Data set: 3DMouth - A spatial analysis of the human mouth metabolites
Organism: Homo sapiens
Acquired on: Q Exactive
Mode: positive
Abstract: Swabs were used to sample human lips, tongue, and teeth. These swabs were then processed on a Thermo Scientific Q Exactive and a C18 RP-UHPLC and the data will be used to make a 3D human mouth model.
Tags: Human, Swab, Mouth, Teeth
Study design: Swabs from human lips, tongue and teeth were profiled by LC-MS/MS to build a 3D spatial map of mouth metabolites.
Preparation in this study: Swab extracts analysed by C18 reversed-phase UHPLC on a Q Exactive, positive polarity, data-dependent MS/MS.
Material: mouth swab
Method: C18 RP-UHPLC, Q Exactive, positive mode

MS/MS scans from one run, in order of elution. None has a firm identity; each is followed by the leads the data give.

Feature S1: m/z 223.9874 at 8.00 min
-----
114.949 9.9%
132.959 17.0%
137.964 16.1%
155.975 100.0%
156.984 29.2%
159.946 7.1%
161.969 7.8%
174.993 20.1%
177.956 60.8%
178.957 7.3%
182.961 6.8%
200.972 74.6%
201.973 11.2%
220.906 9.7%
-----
Reads as inorganic or metal-containing ion.

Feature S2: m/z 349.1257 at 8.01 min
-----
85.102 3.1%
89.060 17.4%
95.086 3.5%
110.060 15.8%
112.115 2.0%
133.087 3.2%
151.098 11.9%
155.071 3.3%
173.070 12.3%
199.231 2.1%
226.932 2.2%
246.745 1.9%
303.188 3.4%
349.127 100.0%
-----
Ranked ion formulas (unconfirmed): C13H21N2O9+ (75% of fragment height). By mass alone: 95.086 C7H11+, 89.060 C4H9O2+, 85.102 C6H13+. Possible markers: 89.060 (polyethylene glycol unit).

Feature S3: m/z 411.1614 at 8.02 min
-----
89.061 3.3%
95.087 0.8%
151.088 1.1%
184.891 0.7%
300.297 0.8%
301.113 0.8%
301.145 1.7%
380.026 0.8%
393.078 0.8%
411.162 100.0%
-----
Ion C18H28NaO9+, likely [M+Na]+ of C18H28O9; structure open. This ion alone may not settle the call.
Peak formulas, by exact mass: 89.061 = C4H9O2+; 95.087 = C7H11+; 301.145 = C16H22NaO4+; 411.162 = C18H28NaO9+ (precursor)

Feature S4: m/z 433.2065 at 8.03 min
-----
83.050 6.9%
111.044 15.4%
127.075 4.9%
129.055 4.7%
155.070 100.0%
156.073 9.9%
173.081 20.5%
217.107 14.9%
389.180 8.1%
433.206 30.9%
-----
[M+H]+ of C20H32O10; best candidate, uncertain: 1,4,7,14,17,20-hexaoxacyclohexacosane-8,13,21,26-tetrone, O=C1CCCCC(=O)OCCOCCOC(=O)CCCCC(=O)OCCOCCO1. Likely class: Carboxylic acids and derivatives.
Structure candidates for C20H32O10 [M+H]+, most likely first: 1,4,7,14,17,20-hexaoxacyclohexacosane-8,13,21,26-tetrone, O=C1CCCCC(=O)OCCOCCOC(=O)CCCCC(=O)OCCOCCO1, p=0.67; not listed, p=0.33
Peak formulas, by exact mass: 83.050 = C5H7O+; 111.044 = C6H7O2+; 127.075 = C7H11O2+; 129.055 = C6H9O3+; 155.070 = C8H11O3+; 173.081 = C8H13O4+; 217.107 = C10H17O5+; 389.180 = C18H29O9+ (C2H4O lost); 433.206 = C20H33O10+ (precursor)

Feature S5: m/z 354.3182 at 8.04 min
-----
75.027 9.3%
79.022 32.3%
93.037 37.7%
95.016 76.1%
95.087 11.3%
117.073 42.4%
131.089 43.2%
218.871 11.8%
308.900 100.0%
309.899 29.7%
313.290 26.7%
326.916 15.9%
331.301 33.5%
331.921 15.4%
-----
By mass alone: 95.087 C7H11+.

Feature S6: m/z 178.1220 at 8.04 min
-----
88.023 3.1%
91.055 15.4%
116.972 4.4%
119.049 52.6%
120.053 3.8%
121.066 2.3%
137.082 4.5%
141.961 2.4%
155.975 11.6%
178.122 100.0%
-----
Ion formula C11H16NO+; adduct and structure open. A better scan would help confirm this.
Peak formulas, by exact mass: 91.055 = C7H7+ (C4H9NO lost); 119.049 = C8H7O+ (C3H9N lost); 121.066 = C8H9O+ (C3H7N lost); 178.122 = C11H16NO+ (precursor)

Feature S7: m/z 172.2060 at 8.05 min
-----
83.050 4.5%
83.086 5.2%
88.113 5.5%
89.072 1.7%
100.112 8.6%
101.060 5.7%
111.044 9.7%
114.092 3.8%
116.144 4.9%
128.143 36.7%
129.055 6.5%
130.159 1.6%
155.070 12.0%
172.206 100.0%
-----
Tentative composition C11H26N+. The call may need more than this one scan.
Peak formulas, by exact mass: 83.086 = C6H11+ (C5H15N lost); 88.113 = C5H14N+ (C6H12 lost); 100.112 = C6H14N+ (C5H12 lost); 116.144 = C7H18N+ (C4H8 lost); 128.143 = C8H18N+ (C3H8 lost); 130.159 = C8H20N+ (C3H6 lost); 172.206 = C11H26N+ (precursor)

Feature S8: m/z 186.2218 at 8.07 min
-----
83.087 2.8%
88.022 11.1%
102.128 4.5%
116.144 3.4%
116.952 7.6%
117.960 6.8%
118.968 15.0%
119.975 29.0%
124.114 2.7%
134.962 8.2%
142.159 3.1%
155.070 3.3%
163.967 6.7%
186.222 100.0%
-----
Tentative composition C12H28N+. A better scan would help confirm this.
